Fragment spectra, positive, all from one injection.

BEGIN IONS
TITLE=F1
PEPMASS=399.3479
399.3520 26
381.3481 48
363.3258 100 C24H43O2+
345.3072 12
339.2085 12
312.1631 17
163.0302 4
149.1322 12 C11H17+
135.1176 19 C10H15+
121.1010 32 C9H13+
111.1176 7 C8H15+
95.0851 29 C7H11+
93.0746 3
93.0671 9
91.0566 6
81.0716 15
69.0709 16 C5H9+
67.0568 13
END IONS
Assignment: Tentative composition C24H47O4+. Elutes at 8.2 min.

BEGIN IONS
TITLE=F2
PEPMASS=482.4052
482.3984 18
465.3758 15 C25H53O7+
331.1510 8
297.0725 6
283.1969 6
283.1739 100 C12H27O7+
235.1403 4
221.1363 4
220.1250 7
177.1131 19
149.1003 3
133.0855 50
89.0605 63
45.0362 10
END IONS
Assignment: C25H56NO7+; most likely C25H52O7 as [M+NH4]+. No structure assigned. Likely class: Organooxygen compounds. Elutes at 8.2 min.
Chance of each structure for C25H52O7 [M+NH4]+: 28% CCCCCCCCCCCCCOCCOCCOCCOCCOCCOCCO; 6% CCCCCCCCCCCC(C)OCCOCCOCCOCCOCCOCCO (in silico); 66% not listed

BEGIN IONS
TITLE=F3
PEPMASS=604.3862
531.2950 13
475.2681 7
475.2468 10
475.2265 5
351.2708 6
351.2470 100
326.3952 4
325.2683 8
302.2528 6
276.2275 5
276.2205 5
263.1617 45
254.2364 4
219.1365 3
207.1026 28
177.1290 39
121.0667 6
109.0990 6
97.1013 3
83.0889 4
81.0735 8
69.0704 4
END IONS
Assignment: Tentative composition C34H54NO8+. Elutes at 8.2 min.

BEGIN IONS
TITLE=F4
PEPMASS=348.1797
302.2326 93
300.2147 18
298.1971 8
207.0960 13
163.0744 18 C10H11O2+
159.0823 14
147.0756 19
145.0639 17 C10H9O+
133.0659 100 C9H9O+
121.0633 9 C8H9O+
107.0501 50 C7H7O+
105.0699 63 C8H9+
91.0536 15 C7H7+
79.0539 4 C6H7+
77.0462 4
77.0375 10 C6H5+
67.0597 6
END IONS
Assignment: C19H26NO5+; most likely C19H22O5 as [M+NH4]+. No structure assigned. Elutes at 8.3 min.

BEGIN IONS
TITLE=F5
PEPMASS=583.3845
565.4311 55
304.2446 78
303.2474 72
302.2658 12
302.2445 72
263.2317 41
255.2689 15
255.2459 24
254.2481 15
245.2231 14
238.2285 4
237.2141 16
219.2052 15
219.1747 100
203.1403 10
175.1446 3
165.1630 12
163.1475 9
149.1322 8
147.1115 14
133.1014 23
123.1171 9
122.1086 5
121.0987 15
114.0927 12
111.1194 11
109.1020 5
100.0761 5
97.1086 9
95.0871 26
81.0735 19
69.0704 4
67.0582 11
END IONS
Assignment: Fragments with one fitting formula: 147.1115 C6H15N2O2+, 133.1014 C10H13+, 123.1171 C9H15+, 114.0927 C6H12NO+. Elutes at 8.3 min.

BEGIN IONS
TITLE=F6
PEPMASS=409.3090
409.3094 100 precursor
391.2968 16 C28H39O+
349.2467 13
349.2280 4
306.2029 4
303.2467 4
303.2328 4 C20H31O2+
295.2037 4 C21H27O+
285.1827 4 C19H25O2+
269.1964 8
269.1784 6
251.1812 4 C19H23+
243.1393 4 C16H19O2+
237.1520 5
225.1643 7 C17H21+
211.1503 18
185.1381 6
182.0902 5
175.1121 4 C12H15O+
169.1011 4 C13H13+
159.1182 5 C12H15+
157.1024 7 C12H13+
134.0715 6
123.1160 7 C9H15+
105.0722 6
98.0971 4
95.0853 4 C7H11+
93.0702 10 C7H9+
91.0540 7 C7H7+
83.0854 8 C6H11+
81.0706 17 C6H9+
79.0569 13
71.0869 6 C5H11+
71.0510 32
69.0702 9 C5H9+
67.0550 6 C5H7+
END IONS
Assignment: Tentative composition C28H41O2+. This spectrum alone may not be enough to confirm it. Elutes at 8.3 min.

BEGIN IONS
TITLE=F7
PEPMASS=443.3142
443.3166 56 precursor
425.3033 97 C28H41O3+
343.2260 8 C22H31O3+
235.1328 3
223.1326 3
209.1190 4
195.1028 3
181.0858 7 C10H13O3+
167.0709 100 C9H11O3+
153.0561 5
147.1166 4 C11H15+
133.1018 5 C10H13+
113.0237 41 C5H5O3+
END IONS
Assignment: Tentatively C=C1CCC2C(C)(CCC=C(C)C)C(O)CCC2(C)C1Cc1c(OC)oc(C)c(C)c1=O or a related isomer (C28H42O4, [M+H]+). Likely class: Prenol lipids. Elutes at 8.3 min.
Chance of each structure for C28H42O4 [M+H]+: 38% C=C1CCC2C(C)(CCC=C(C)C)C(O)CCC2(C)C1Cc1c(OC)oc(C)c(C)c1=O; 62% not listed

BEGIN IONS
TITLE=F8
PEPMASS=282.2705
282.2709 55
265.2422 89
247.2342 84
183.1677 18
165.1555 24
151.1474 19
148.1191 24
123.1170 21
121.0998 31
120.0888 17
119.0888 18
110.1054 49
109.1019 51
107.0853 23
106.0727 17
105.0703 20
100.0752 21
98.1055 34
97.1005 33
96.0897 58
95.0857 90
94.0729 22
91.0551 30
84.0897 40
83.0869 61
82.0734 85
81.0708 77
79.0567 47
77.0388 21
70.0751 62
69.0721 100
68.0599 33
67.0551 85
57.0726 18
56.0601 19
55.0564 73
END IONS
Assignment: Composition C18H34NO+; not identified further. What was isolated is the M+2 isotope of that ion. Elutes at 8.3 min.

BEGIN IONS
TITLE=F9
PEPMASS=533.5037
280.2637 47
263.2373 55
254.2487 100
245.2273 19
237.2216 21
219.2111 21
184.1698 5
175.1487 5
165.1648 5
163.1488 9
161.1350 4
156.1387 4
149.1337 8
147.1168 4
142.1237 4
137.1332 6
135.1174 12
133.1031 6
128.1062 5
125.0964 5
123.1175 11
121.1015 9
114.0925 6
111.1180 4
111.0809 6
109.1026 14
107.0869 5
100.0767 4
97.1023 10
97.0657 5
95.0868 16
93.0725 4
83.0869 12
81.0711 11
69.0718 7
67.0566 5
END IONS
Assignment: Formula candidates: C34H65N2O2+ (94% of fragment height). Assuming C34H65N2O2+: main product ions: 280.2637 C18H34NO+, 263.2373 C18H31O+, 254.2487 C16H32NO+, 245.2273 C18H29+, 237.2216 C16H29O+, 219.2111 C16H27+, 184.1698 C11H22NO+, 175.1487 C13H19+, 165.1648 C12H21+, 163.1488 C12H19+, 156.1387 C9H18NO+, 149.1337 C11H17+, 147.1168 C11H15+, 142.1237 C8H16NO+, 137.1332 C10H17+, 135.1174 C10H15+, 128.1062 C7H14NO+, 125.0964 C8H13O+, 123.1175 C9H15+, 121.1015 C9H13+, 114.0925 C6H12NO+, 111.1180 C8H15+, 111.0809 C7H11O+, 109.1026 C8H13+, 107.0869 C8H11+, 97.1023 C7H13+, 97.0657 C6H9O+, 95.0868 C7H11+, 83.0869 C6H11+, 81.0711 C6H9+. Elutes at 8.3 min.

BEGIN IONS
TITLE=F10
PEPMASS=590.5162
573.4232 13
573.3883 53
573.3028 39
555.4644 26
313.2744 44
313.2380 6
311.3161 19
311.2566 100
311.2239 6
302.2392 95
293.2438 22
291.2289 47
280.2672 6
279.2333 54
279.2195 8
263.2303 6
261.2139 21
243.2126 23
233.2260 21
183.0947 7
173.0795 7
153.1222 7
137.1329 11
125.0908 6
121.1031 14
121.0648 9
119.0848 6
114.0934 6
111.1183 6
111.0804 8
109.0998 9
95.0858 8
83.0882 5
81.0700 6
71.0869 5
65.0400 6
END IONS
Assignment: Fragments with one fitting formula: 137.1329 C10H17+, 95.0858 C7H11+, 81.0700 C6H9+, 65.0400 C5H5+. Elutes at 8.3 min.

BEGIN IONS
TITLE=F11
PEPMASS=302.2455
302.2423 100 precursor
123.1205 1
121.1055 2
119.0855 4 C9H11+
109.1034 2
107.0880 2
107.0806 2
105.0779 2
105.0684 7
100.0732 1
97.1011 2 C7H13+
97.0647 2 C6H9O+
95.0872 10
93.0730 7
91.0547 10 C7H7+
83.0869 1 C6H11+
81.0712 8 C6H9+
79.0557 11 C6H7+
77.0399 3 C6H5+
69.0723 6
67.0564 8
65.0395 3 C5H5+
55.0575 4
END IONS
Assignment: A weak lead: FA 18:2 amide, C18H33NO, [M+Na]+. This ion alone may not settle the call. Elutes at 8.3 min.

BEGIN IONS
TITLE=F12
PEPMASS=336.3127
336.3122 100 precursor
280.2513 33 C15H30N5+
278.2399 1
236.1770 2
224.1879 14 C11H22N5+
180.1529 2
168.1252 5 C7H14N5+
155.1537 5 C9H19N2+
126.1001 1
124.0866 2 C6H10N3+
112.0635 1
99.0920 2 C5H11N2+
43.0337 1
END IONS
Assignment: [M+H]+ of C19H37N5; best candidate, uncertain: 2-N,2-N,4-N,4-N-tetrabutyl-1,3,5-triazine-2,4-diamine, CCCCN(CCCC)c1ncnc(N(CCCC)CCCC)n1. Elutes at 8.3 min.
Chance of each structure for C19H37N5 [M+H]+: 59% 2-N,2-N,4-N,4-N-tetrabutyl-1,3,5-triazine-2,4-diamine, CCCCN(CCCC)c1ncnc(N(CCCC)CCCC)n1; 3% CC(C)CN(CC(C)C)c1ncnc(N(CC(C)C)CC(C)C)n1 (in silico); 38% not listed

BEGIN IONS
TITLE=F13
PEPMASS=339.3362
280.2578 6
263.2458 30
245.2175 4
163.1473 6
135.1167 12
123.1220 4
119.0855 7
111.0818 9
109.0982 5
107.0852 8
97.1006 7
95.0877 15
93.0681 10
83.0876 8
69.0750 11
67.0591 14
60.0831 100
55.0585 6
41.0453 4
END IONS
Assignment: Tentative composition C21H43N2O+. A better scan would help confirm this. Some main peaks are unassigned, so the spectrum may be mixed. Elutes at 8.3 min.

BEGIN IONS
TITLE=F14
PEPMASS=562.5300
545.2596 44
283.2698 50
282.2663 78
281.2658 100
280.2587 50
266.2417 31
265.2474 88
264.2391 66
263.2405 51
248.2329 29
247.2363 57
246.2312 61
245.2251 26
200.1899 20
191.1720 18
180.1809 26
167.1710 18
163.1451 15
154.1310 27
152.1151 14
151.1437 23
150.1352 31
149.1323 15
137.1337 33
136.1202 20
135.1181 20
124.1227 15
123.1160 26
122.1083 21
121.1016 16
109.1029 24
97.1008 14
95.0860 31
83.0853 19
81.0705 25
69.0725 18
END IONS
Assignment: Fragments with one fitting formula: 149.1323 C11H17+, 137.1337 C10H17+, 135.1181 C10H15+, 121.1016 C9H13+, 97.1008 C7H13+, 95.0860 C7H11+, 83.0853 C6H11+, 81.0705 C6H9+. Elutes at 8.3 min.

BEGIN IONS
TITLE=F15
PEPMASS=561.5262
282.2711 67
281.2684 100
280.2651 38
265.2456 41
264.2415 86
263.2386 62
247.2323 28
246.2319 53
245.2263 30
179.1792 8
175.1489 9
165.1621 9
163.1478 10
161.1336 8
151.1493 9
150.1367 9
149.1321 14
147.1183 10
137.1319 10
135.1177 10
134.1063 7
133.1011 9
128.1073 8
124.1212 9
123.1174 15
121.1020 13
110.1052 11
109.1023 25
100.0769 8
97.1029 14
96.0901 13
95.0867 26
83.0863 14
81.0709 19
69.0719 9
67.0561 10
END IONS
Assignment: Tentative composition C36H67N2O2+. What was isolated is the M+2 isotope of that ion. Elutes at 8.3 min.

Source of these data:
Source given for the study: unidentified soil organisms
Acquired on: TripleTOF 5600
Study design: Untargeted metabolomics of soil samples was used to study how soil metabolites change under different nitrogen deposition conditions.
Method: positive mode, TripleTOF 5600
Material: soil
Project: Nitrogen deposition soil samples
Repository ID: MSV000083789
